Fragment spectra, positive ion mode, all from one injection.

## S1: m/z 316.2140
m/z 102.0914/100% C5H12NO+; 86.0966/72% C5H12N+; 316.2118/44% C16H30NO5+ (precursor); 199.1806/24%; 123.1169/21% C9H15+; 84.0809/11% C5H10N+; 227.1754/11%; 72.0811/8% C4H10N+; 62.0605/6% C2H8NO+; 81.0700/6% C6H9+; 70.0655/6% C4H8N+; 203.1399/5%; 103.0946/5%; 116.0706/5% C5H10NO2+; 130.0865/4% C6H12NO2+; 128.1070/4% C7H14NO+; 87.0997/4%; 157.1338/4%
ID: Tentative composition C16H30NO5+. This scan alone may not settle the call. RT = 103 s

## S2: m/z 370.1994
m/z 370.1967/100% C17H28N3O6+ (precursor); 324.1914/43% C16H26N3O4+; 86.0966/40% C5H12N+; 70.0655/37% C4H8N+; 84.0810/26% C5H10N+; 215.1396/24% C10H19N2O3+; 110.0715/24% C5H8N3+; 164.0707/16% C9H10NO2+; 72.0813/15% C4H10N+; 182.0814/12% C9H12NO3+; 130.0862/10% C6H12NO2+; 136.0758/10% C8H10NO+; 116.0704/9% C5H10NO2+; 325.1930/7%; 129.1022/7% C6H13N2O+; 84.0444/7% C4H6NO+; 95.0603/7% C5H7N2+; 120.0811/6% C8H10N+
ID: Likely formula C17H27N3O6 ([M+H]+, ion C17H28N3O6+). This scan alone may not settle the call. RT = 103 s.
Chance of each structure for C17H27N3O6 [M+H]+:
O=C(O)CCCCCCCCC(O)C(=O)NC(Cc1cnc[nH]1)C(=O)O (in silico), p=6%
O=C(O)CCCCCCCC(O)CC(=O)NC(Cc1cnc[nH]1)C(=O)O (in silico), p=4%
not listed, p=90%

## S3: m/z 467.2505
m/z 467.2503/100% C22H35N4O7+ (precursor); 362.2077/18% C19H28N3O4+; 318.2176/8% C18H28N3O2+; 425.2398/7% C20H33N4O6+; 86.0966/7% C5H12N+; 191.1180/6% C11H15N2O+; 84.0810/6% C5H10N+; 72.0812/4% C4H10N+; 363.2101/3%; 201.1234/3% C9H17N2O3+; 70.0655/3% C4H8N+; 423.2603/3% C21H35N4O5+; 252.1712/3% C13H22N3O2+; 296.1608/3% C14H22N3O4+; 426.2433/2%; 380.2198/2% C19H30N3O5+; 110.0966/2% C7H12N+; 155.1180/2% C8H15N2O+
ID: Tentative composition C22H35N4O7+. RT = 104 s.
Chance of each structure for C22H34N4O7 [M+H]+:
CC(=O)NC(CCCCN=c1ccn(CCCCC(NC(C)=O)C(=O)O)c(C)c1O)C(=O)O, p=23%
not listed, p=77%

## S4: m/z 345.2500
m/z 86.0966/100% C5H12N+; 159.1130/90% C7H15N2O2+; 84.0809/89% C5H10N+; 142.0863/62% C7H12NO2+; 98.0965/58% C6H12N+; 72.0811/43% C4H10N+; 130.0864/29% C6H12NO2+; 186.1237/29% C8H16N3O2+; 128.0706/25% C6H10NO2+; 101.0710/23% C4H9N2O+; 187.1074/21% C8H15N2O3+; 70.0655/20% C4H8N+; 147.1130/19% C6H15N2O2+; 89.0599/14%; 200.1395/11% C9H18N3O2+; 129.1024/11% C6H13N2O+; 228.1348/10% C10H18N3O3+; 169.0973/9% C8H13N2O2+
ID: Likely formula C16H32N4O4 ([M+H]+, ion C16H33N4O4+). RT = 105 s

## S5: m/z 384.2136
m/z 384.2129/100% C18H30N3O6+ (precursor); 338.2072/26% C17H28N3O4+; 110.0713/18% C5H8N3+; 293.1848/16% C16H25N2O3+; 72.0811/13% C4H10N+; 86.0966/13% C5H12N+; 156.0768/13% C6H10N3O2+; 70.0655/10% C4H8N+; 84.0809/10% C5H10N+; 366.2025/7% C18H28N3O5+; 339.2127/6%; 320.1973/6% C17H26N3O3+; 116.0706/5% C5H10NO2+; 294.1886/5%; 164.0709/4% C9H10NO2+; 120.0807/3% C8H10N+; 95.0603/3% C5H7N2+; 130.0862/3% C6H12NO2+
ID: Likely formula C18H29N3O6 ([M+H]+, ion C18H30N3O6+). RT = 105 s.
Chance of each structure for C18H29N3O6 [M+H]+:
O=C(O)CCCCCCCCCC(O)C(=O)NC(Cc1cnc[nH]1)C(=O)O (in silico), p=12%
O=C(CCCCCCCC(=O)OCCCO)NC(Cc1c[nH]cn1)C(=O)O (in silico), p=3%
not listed, p=85%

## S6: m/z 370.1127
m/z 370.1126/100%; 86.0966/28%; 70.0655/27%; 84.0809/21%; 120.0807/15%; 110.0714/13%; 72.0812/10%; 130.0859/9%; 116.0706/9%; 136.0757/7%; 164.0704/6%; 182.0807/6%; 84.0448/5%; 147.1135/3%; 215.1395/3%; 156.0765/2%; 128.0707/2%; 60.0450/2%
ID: Tentative formulas, best first: C16H20NO9+, score 0.74; C14H21NNaO9+, score 0.13. Under C16H20NO9+: main product ions: 182.0807 C9H12NO3+, 164.0704 C9H10NO2+. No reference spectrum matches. RT = 105 s

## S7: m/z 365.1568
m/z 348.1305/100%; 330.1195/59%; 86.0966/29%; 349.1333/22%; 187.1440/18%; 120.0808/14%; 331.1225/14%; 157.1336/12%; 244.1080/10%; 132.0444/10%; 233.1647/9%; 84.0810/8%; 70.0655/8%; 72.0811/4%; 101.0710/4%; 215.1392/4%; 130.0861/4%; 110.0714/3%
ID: Precursor loses NH3 to 348.1305, H2O + NH3 to 330.1195. Fragments with one fitting formula: 120.0808 C8H10N+, 86.0966 C5H12N+, 84.0810 C5H10N+, 70.0655 C4H8N+. Commonly read as 86.0966 (leucine or isoleucine immonium), though other structures fit. Tentative formulas, best first: C18H22N4NaO3+, score 0.13. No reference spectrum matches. RT = 106 s

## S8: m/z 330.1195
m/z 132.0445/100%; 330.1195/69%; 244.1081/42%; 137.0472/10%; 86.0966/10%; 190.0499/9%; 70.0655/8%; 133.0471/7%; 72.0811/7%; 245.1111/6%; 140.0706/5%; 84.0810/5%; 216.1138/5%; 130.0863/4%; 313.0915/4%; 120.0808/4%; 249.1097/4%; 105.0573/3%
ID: Fragments with one fitting formula: 86.0966 C5H12N+, 72.0811 C4H10N+, 70.0655 C4H8N+. No confident formula. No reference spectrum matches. RT = 106 s

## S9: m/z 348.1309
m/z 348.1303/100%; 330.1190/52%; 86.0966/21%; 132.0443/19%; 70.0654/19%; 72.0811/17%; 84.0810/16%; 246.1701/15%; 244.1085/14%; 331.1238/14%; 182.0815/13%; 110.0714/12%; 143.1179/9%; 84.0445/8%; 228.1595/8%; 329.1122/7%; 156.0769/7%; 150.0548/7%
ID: Precursor loses H2O to 330.1190. Fragments with one fitting formula: 86.0966 C5H12N+, 84.0810 C5H10N+, 84.0445 C4H6NO+, 72.0811 C4H10N+, 70.0654 C4H8N+. Commonly read as 86.0966 (leucine or isoleucine immonium), 84.0810 (lysine or pipecolate immonium), 84.0445 (glutamate or glutamine fragment), though other structures fit. Tentative formulas, best first: C14H23ClN3O5+, score 0.10; C18H19N3NaO3+, score 0.09. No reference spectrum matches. RT = 107 s

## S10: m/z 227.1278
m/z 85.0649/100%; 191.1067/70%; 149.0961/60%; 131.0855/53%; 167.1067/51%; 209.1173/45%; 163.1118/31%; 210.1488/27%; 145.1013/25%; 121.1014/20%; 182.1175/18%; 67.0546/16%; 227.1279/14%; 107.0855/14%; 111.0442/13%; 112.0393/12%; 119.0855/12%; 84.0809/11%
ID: Precursor loses H2O to 209.1173, 2 H2O to 191.1067, C2H4O2 to 167.1067, CH2O2 + H2O to 163.1118. Fragments with one fitting formula: 119.0855 C9H11+, 107.0855 C8H11+, 84.0809 C5H10N+, 67.0546 C5H7+. No confident formula. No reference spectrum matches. RT = 107 s

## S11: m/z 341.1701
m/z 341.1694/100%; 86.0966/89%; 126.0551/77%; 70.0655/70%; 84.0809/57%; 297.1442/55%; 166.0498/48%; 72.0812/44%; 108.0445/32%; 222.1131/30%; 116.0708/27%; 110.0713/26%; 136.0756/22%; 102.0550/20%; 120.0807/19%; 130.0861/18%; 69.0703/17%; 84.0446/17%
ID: Fragments with one fitting formula: 120.0807 C8H10N+, 116.0708 C5H10NO2+, 102.0550 C4H8NO2+, 86.0966 C5H12N+, 84.0809 C5H10N+, 84.0446 C4H6NO+, 72.0812 C4H10N+, 70.0655 C4H8N+, 69.0703 C5H9+. Commonly read as 120.0807 (phenylalanine immonium), 86.0966 (leucine or isoleucine immonium), 84.0809 (lysine or pipecolate immonium), though other structures fit. Tentative formulas, best first: C16H25N2O6+, score 0.28. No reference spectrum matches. RT = 107 s

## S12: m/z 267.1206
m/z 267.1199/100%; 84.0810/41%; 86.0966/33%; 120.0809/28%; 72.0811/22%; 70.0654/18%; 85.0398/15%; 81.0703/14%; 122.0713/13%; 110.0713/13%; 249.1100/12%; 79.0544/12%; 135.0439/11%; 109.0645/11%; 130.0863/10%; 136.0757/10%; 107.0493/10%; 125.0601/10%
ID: Precursor loses H2O to 249.1100. Tentative formulas, best first: C10H15N6O3+, score 0.69. The first would be C10H14N6O3 as [M+H]+. Under C10H15N6O3+: fragments: 249.1100 C10H13N6O2+, 130.0863 C6H12NO2+, 122.0713 C6H8N3+, 110.0713 C5H8N3+, 86.0966 C5H12N+, 85.0398 C3H5N2O+, 84.0810 C5H10N+, 81.0703 C6H9+, 79.0544 C6H7+, 72.0811 C4H10N+, 70.0654 C4H8N+. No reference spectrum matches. RT = 108 s

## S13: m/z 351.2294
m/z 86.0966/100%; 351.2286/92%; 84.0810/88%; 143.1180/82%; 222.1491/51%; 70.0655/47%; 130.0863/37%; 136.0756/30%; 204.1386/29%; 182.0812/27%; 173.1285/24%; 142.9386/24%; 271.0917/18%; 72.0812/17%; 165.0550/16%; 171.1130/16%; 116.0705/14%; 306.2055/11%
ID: Fragments with one fitting formula: 116.0705 C5H10NO2+, 86.0966 C5H12N+, 84.0810 C5H10N+, 72.0812 C4H10N+, 70.0655 C4H8N+. Commonly read as 86.0966 (leucine or isoleucine immonium), 84.0810 (lysine or pipecolate immonium), 70.0655 (proline immonium), though other structures fit. Tentative formulas, best first: C19H31N2O4+, score 0.10. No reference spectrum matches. RT = 108 s

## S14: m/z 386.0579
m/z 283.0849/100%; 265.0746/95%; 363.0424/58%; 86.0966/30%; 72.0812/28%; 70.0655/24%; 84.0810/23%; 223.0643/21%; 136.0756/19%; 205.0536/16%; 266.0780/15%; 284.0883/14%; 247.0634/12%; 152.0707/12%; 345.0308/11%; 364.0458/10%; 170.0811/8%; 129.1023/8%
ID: Fragments with one fitting formula: 86.0966 C5H12N+, 84.0810 C5H10N+, 72.0812 C4H10N+, 70.0655 C4H8N+. Commonly read as 86.0966 (leucine or isoleucine immonium), 84.0810 (lysine or pipecolate immonium), 70.0655 (proline immonium), though other structures fit. No confident formula. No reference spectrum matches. RT = 108 s

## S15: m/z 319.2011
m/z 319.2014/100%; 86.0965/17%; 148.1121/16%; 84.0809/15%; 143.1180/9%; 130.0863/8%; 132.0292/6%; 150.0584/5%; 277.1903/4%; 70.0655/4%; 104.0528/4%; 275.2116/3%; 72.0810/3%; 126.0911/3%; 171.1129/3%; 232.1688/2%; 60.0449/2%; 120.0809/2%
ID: Precursor loses C2H2O to 277.1903, CO2 to 275.2116. Tentative formulas, best first: C18H27N2O3+, score 0.81. The first would be C18H26N2O3 as [M+H]+. Under C18H27N2O3+: fragment formulas: 277.1903 C16H25N2O2+, 275.2116 C17H27N2O+, 232.1688 C15H22NO+, 171.1129 C8H15N2O2+, 148.1121 C10H14N+, 143.1180 C7H15N2O+, 130.0863 C6H12NO2+, 126.0911 C7H12NO+, 120.0809 C8H10N+, 86.0965 C5H12N+, 84.0809 C5H10N+, 72.0810 C4H10N+, 70.0655 C4H8N+, 60.0449 C2H6NO+. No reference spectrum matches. RT = 109 s

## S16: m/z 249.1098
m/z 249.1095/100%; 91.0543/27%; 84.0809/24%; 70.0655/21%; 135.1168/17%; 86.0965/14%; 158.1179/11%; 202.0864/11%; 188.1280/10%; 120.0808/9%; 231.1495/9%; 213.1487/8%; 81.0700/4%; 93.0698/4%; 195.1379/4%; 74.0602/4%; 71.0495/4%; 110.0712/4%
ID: Fragments with one fitting formula: 135.1168 C10H15+, 120.0808 C8H10N+, 93.0698 C7H9+, 91.0543 C7H7+, 86.0965 C5H12N+, 84.0809 C5H10N+, 81.0700 C6H9+, 74.0602 C3H8NO+, 70.0655 C4H8N+. Commonly read as 120.0808 (phenylalanine immonium), 91.0543 (benzyl or tropylium), 86.0965 (leucine or isoleucine immonium), though other structures fit. No confident formula. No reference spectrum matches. RT = 109 s

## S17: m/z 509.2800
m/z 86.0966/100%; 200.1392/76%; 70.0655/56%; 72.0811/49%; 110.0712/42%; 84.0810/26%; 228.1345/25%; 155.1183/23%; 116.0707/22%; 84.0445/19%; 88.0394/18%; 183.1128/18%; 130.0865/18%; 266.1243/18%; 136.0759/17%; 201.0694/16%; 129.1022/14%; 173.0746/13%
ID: Fragments with one fitting formula: 116.0707 C5H10NO2+, 88.0394 C3H6NO2+, 86.0966 C5H12N+, 84.0810 C5H10N+, 84.0445 C4H6NO+, 72.0811 C4H10N+, 70.0655 C4H8N+. Commonly read as 86.0966 (leucine or isoleucine immonium), 84.0810 (lysine or pipecolate immonium), 84.0445 (glutamate or glutamine fragment), though other structures fit. No confident formula. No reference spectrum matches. RT = 109 s

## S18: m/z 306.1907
m/z 306.1904/100% C14H28NO6+ (precursor); 246.1700/65% C12H24NO4+; 228.1595/60% C12H22NO3+; 210.1489/28% C12H20NO2+; 144.0657/25% C6H10NO3+; 270.1694/21% C14H24NO4+; 252.1594/19% C14H22NO3+; 84.0809/17% C5H10N+; 132.0655/17% C5H10NO3+; 86.0966/17% C5H12N+; 209.1172/16% C12H17O3+; 131.0854/15% C10H11+; 191.1064/15% C12H15O2+; 70.0655/14% C4H8N+; 62.0606/13% C2H8NO+; 149.0959/12% C10H13O+; 85.0649/12% C5H9O+; 116.0706/11% C5H10NO2+
ID: Likely formula C14H27NO6 ([M+H]+, ion C14H28NO6+). RT = 110 s

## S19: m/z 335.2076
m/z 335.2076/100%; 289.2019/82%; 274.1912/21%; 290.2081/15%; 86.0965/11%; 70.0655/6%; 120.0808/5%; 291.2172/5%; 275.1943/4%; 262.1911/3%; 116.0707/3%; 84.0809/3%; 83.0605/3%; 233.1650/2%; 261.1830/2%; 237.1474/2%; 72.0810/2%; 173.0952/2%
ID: Precursor loses CH2O2 to 289.2019. Tentative formulas, best first: C17H27N4O3+, score 0.54. The first would be C17H26N4O3 as [M+H]+. Under C17H27N4O3+: assigned ions: 291.2172 C16H27N4O+, 289.2019 C16H25N4O+, 274.1912 C16H24N3O+, 262.1911 C15H24N3O+, 120.0808 C8H10N+, 86.0965 C5H12N+, 70.0655 C4H8N+. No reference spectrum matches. RT = 111 s

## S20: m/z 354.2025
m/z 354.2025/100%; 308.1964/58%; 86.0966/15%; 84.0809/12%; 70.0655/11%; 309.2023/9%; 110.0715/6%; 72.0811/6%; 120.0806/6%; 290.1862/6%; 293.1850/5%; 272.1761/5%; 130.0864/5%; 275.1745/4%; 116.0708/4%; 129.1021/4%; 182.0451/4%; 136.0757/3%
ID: Precursor loses CH2O2 to 308.1964, CH2O2 + H2O to 290.1862. Tentative formulas, best first: C17H28N3O5+, score 0.89. The first would be C17H27N3O5 as [M+H]+. Under C17H28N3O5+: fragments: 308.1964 C16H26N3O3+, 293.1850 C16H25N2O3+, 290.1862 C16H24N3O2+, 275.1745 C16H23N2O2+, 272.1761 C16H22N3O+, 182.0451 C8H8NO4+, 136.0757 C8H10NO+, 130.0864 C6H12NO2+, 129.1021 C6H13N2O+, 120.0806 C8H10N+, 116.0708 C5H10NO2+, 110.0715 C5H8N3+, 86.0966 C5H12N+, 84.0809 C5H10N+, 72.0811 C4H10N+, 70.0655 C4H8N+. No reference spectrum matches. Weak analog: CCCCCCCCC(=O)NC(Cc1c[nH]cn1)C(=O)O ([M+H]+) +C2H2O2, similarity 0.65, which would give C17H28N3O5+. RT = 111 s

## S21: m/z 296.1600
m/z 296.1599/100% C14H22N3O4+ (precursor); 162.1027/15% C9H12N3+; 260.0951/14%; 126.0219/12%; 278.1057/8%; 99.0441/7% C5H7O2+; 84.0810/7% C5H10N+; 120.0809/7% C8H10N+; 86.0966/7% C5H12N+; 70.0655/5% C4H8N+; 134.0967/4% C9H12N+; 72.0811/4% C4H10N+; 67.0546/3% C5H7+; 125.0961/3% C8H13O+; 232.0999/3%; 136.0758/3% C8H10NO+; 261.0959/3%; 97.1014/3% C7H13+
ID: Likely formula C14H18N2O4 ([M+NH4]+, ion C14H22N3O4+). This scan alone may not settle the call. RT = 111 s

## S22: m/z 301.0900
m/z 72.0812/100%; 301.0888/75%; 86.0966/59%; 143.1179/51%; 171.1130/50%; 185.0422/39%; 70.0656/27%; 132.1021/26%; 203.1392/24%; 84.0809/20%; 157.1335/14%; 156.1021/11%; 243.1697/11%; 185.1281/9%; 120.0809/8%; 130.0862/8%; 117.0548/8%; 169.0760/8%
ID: Fragments with one fitting formula: 120.0809 C8H10N+, 117.0548 C5H9O3+, 86.0966 C5H12N+, 84.0809 C5H10N+, 72.0812 C4H10N+, 70.0656 C4H8N+. Commonly read as 86.0966 (leucine or isoleucine immonium), 84.0809 (lysine or pipecolate immonium), 70.0656 (proline immonium), though other structures fit. No confident formula. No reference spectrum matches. RT = 112 s

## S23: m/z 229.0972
m/z 229.0973/100% C13H13N2O2+ (precursor); 183.0918/67% C12H11N2+; 184.0951/12%; 84.0810/5%; 188.0707/4% C11H10NO2+; 86.0965/4%; 70.0655/4% C4H8N+; 146.0599/2%; 116.0707/2%; 133.1013/2%; 105.0696/2%; 81.0700/2%; 99.0439/1%; 127.0326/1%; 210.1492/1%; 165.0912/1%; 212.1637/1%; 107.0492/1%
ID: Tentative composition C13H13N2O2+. RT = 112 s.
Chance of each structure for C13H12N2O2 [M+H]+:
CC1=NC(C(=O)O)Cc2c1[nH]c1ccccc21, p=32%
not listed, p=68%

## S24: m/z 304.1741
m/z 118.0499/100% C4H8NO3+; 72.0447/23% C3H6NO+; 72.0811/22% C4H10N+; 188.0707/19% C11H10NO2+; 304.1743/14% C14H26NO6+ (precursor); 159.0919/12%; 205.0973/12%; 287.1381/7%; 197.0444/6%; 84.0810/6% C5H10N+; 86.0966/6% C5H12N+; 144.0807/6% C10H10N+; 258.1700/5% C13H24NO4+; 119.0536/5%; 120.0807/4% C8H10N+; 132.0808/4% C9H10N+; 70.0655/4% C4H8N+; 130.0865/4%
ID: Tentative composition C14H26NO6+. RT = 113 s.
Chance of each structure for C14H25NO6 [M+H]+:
CC(C)(C)OC(=O)CN(CC(=O)O)CC(=O)OC(C)(C)C, p=23%
not listed, p=77%

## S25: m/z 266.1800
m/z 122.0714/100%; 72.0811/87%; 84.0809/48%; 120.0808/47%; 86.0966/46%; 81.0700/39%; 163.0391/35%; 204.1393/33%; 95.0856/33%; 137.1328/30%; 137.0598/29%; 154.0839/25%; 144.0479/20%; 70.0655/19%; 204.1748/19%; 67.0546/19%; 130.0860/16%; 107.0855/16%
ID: Fragments with one fitting formula: 86.0966 C5H12N+, 72.0811 C4H10N+. Commonly read as 86.0966 (leucine or isoleucine immonium), though other structures fit. No confident formula. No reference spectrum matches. RT = 114 s

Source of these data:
Sample origin: Mus musculus
MS platform: Q Exactive
Preparation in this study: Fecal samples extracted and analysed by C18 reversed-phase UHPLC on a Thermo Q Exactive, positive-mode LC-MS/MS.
Run details: method: C18 RP UHPLC, Q Exactive, positive mode; strain: C57BL/6N; medium: regular chow diet; latitude and longitude as deposited: 42.06 N, 87.67 W; time: day 4 of sleep disruption; treatment: control (no sleep disruption); material: feces
Study: ONR MouseStudy
Accession: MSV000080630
